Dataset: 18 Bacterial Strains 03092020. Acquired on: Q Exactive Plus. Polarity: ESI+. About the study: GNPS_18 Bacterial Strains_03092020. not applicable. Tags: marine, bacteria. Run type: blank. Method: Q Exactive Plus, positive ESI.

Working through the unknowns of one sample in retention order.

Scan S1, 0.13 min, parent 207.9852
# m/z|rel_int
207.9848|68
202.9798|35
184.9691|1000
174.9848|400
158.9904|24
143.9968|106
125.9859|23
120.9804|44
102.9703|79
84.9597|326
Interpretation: Likely inorganic or metal-containing ion. Estimated probability 0.80.

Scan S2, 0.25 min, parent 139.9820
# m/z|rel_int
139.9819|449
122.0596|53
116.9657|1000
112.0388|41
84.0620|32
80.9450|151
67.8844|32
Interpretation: Likely inorganic or metal-containing ion. Estimated probability 0.80.

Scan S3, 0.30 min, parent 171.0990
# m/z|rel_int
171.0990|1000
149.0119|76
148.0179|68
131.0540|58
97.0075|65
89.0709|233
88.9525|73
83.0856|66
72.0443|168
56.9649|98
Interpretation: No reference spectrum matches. No formula scored well.

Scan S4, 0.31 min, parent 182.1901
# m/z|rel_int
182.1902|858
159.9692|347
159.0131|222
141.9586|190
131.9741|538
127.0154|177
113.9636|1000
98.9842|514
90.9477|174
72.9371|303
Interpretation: The ion is C12H24N+. Some main peaks are unassigned, so the spectrum may be mixed.

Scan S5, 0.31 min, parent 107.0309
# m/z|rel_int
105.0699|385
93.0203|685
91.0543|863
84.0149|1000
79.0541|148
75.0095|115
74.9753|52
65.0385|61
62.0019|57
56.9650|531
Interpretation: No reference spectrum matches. No formula scored well.

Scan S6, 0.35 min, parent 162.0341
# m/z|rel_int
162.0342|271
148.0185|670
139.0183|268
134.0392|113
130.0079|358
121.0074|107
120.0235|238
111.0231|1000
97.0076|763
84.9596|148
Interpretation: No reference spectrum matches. No formula scored well. Mass differences fit CO to 134.0392, CH4O to 130.0079, C2H2O to 120.0235.

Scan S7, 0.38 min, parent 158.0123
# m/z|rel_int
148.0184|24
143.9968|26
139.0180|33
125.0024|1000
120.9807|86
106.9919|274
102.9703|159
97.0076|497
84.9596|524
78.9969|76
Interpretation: Reads as calcium adduct ion (CaC4H8NO3+). Estimated probability 0.78.

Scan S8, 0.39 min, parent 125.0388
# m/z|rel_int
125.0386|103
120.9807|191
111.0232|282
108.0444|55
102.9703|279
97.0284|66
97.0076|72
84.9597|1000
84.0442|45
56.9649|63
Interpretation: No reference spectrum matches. No formula scored well.

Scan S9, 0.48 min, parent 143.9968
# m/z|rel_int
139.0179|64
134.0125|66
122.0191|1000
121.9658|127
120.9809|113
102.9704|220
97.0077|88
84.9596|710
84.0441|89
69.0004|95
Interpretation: Likely inorganic or metal-containing ion. A better scan would help confirm this. Estimated probability 0.78.

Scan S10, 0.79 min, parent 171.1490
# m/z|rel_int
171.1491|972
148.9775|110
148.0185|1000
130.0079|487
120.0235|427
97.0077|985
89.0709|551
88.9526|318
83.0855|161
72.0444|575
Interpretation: Tentative composition C9H19N2O+. A better scan would help confirm this. Some main peaks are unassigned, so the spectrum may be mixed.

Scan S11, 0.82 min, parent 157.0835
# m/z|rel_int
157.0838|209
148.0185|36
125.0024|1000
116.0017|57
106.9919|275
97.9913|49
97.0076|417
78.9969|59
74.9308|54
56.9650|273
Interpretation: Tentative composition C6H14NaO3+. This spectrum alone may not be enough to confirm it. Some main peaks are unassigned, so the spectrum may be mixed.

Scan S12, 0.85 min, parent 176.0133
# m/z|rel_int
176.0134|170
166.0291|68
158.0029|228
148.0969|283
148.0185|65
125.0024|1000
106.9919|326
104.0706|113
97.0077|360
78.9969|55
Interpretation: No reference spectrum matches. No formula scored well. Mass differences fit H2O to 158.0029.

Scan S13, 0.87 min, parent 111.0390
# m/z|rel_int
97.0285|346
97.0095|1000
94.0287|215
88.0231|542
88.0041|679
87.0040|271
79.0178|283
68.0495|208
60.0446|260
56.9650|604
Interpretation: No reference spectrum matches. No formula scored well. Low-mass fragments fit 60.0446 C2H6NO+.

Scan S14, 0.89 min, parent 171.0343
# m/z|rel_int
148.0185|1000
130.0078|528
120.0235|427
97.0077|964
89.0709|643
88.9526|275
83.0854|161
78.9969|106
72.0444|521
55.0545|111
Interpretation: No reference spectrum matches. No formula scored well.

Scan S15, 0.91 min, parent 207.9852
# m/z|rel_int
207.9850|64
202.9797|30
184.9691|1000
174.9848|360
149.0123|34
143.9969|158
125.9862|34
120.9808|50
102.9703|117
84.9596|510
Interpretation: Likely inorganic or metal-containing ion. Estimated probability 0.80.

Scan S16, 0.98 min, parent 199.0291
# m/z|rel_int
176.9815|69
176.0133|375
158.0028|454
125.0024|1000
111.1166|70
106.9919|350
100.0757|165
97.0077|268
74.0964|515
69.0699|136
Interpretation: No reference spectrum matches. No formula scored well.

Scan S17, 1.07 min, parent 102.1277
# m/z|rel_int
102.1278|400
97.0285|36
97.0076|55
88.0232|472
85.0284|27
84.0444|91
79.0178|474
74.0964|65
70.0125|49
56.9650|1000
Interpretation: Tentative composition C6H16N+. This spectrum alone may not be enough to confirm it. Some main peaks are unassigned, so the spectrum may be mixed.

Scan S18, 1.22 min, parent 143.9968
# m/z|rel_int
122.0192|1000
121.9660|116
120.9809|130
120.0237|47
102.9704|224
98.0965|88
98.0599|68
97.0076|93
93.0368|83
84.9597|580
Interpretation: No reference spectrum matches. No formula scored well.

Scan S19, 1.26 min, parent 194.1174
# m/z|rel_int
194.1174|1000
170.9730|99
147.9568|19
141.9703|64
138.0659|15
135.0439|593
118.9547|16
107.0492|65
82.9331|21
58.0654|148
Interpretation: Ion C11H16NO2+, likely [M+H]+ of C11H15NO2; structure open. Likely class: Benzene and substituted derivatives. A better scan would help confirm this. Estimated probability 0.93.
Peak formulas, by exact mass: 58.0654 = C3H8N+ (loss of C8H8O2); 107.0492 = C7H7O+ (loss of C4H9NO); 135.0439 = C8H7O2+ (loss of C3H9N); 194.1174 = C11H16NO2+ (precursor)

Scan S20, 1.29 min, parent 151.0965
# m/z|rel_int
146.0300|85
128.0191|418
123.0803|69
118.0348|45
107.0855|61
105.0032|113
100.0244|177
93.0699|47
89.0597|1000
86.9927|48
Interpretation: Tentatively Triethylene glycol, OCCOCCOCCO or a related isomer (C6H14O4, [M+H]+). Likely class: Organooxygen compounds. Estimated probability 0.52.
Peak formulas, by exact mass: 89.0597 = C4H9O2+ (loss of C2H6O2)
Chance of each structure for C6H14O4 [M+H]+: 0.45 Triethylene glycol, OCCOCCOCCO; 0.55 not listed

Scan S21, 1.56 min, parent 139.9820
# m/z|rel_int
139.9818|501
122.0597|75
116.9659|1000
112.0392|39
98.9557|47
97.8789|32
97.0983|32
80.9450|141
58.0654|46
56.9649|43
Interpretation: Likely inorganic or metal-containing ion. Estimated probability 0.80.

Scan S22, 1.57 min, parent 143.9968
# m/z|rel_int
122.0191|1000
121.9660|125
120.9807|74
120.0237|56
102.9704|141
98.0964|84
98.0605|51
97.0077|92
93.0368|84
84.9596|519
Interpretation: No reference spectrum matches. No formula scored well.

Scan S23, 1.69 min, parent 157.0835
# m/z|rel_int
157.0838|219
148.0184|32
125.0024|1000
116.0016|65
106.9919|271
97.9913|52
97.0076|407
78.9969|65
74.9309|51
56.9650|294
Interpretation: Tentative composition C6H14NaO3+. This spectrum alone may not be enough to confirm it. Some main peaks are unassigned, so the spectrum may be mixed.

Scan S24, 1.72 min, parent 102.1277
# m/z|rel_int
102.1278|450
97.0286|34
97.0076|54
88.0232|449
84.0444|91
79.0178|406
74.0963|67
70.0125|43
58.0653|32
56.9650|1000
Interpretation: Tentative composition C6H16N+. This spectrum alone may not be enough to confirm it. Some main peaks are unassigned, so the spectrum may be mixed.

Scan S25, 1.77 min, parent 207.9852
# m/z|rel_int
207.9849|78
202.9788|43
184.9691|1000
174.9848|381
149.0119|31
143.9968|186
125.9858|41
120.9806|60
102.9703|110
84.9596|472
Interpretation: Likely inorganic or metal-containing ion. Estimated probability 0.80.

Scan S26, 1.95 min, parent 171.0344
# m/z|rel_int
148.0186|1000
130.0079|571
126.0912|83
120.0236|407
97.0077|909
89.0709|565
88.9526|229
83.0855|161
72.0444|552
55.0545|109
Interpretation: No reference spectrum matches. No formula scored well.

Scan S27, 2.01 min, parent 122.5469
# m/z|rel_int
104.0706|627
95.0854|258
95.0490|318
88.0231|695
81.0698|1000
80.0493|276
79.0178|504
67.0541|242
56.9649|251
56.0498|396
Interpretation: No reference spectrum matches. No formula scored well.

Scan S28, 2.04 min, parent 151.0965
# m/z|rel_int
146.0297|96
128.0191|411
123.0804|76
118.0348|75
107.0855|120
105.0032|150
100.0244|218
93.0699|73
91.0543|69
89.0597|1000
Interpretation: Tentatively Triethylene glycol, OCCOCCOCCO or a related isomer (C6H14O4, [M+H]+). Likely class: Organooxygen compounds. Estimated probability 0.52.
Peak formulas, by exact mass: 89.0597 = C4H9O2+ (loss of C2H6O2)
Chance of each structure for C6H14O4 [M+H]+: 0.45 Triethylene glycol, OCCOCCOCCO; 0.55 not listed

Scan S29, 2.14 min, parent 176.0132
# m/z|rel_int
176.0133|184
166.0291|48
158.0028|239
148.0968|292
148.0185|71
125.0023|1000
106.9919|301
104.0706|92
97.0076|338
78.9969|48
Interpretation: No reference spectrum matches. No formula scored well. Mass differences fit H2O to 158.0028.

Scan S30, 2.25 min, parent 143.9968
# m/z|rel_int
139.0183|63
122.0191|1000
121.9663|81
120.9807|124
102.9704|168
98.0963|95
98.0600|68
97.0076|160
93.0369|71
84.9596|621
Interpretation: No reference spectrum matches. No formula scored well.

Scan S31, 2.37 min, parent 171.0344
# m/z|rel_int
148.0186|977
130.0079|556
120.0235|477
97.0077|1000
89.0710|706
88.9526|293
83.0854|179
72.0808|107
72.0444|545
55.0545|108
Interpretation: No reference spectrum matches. No formula scored well.

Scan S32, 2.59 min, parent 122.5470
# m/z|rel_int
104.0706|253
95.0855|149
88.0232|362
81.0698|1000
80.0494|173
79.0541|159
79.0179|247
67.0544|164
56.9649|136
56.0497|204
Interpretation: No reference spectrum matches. No formula scored well.

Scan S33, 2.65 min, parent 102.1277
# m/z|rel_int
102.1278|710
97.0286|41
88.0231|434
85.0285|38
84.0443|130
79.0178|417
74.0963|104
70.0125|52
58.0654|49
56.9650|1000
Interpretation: The ion is C6H16N+. A better scan would help confirm this. Some main peaks are unassigned, so the spectrum may be mixed.

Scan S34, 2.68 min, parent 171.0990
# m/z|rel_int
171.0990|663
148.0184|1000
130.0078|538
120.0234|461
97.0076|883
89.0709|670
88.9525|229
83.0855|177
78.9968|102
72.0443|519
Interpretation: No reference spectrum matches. No formula scored well.
